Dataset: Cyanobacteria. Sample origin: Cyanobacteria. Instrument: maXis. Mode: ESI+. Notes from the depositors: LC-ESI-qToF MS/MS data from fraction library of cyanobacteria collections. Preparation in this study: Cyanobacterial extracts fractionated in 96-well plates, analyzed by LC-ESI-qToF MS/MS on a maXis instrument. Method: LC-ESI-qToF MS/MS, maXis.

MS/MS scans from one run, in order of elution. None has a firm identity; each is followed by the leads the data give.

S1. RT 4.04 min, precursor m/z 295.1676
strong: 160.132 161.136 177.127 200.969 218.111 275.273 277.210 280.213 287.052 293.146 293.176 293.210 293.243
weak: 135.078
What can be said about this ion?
Best ion formula, uncertain: C18H24NaO2+. This ion alone may not settle the call.

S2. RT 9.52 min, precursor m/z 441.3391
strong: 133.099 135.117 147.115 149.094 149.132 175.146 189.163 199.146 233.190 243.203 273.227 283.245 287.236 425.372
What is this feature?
Best ion formula, uncertain: C29H45O3+. The call may need more than this one scan.

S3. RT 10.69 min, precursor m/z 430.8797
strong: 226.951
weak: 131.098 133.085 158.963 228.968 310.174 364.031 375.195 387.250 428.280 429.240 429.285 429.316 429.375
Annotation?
Likely inorganic or metal-containing ion. This scan alone may not settle the call. Estimated probability 0.75.
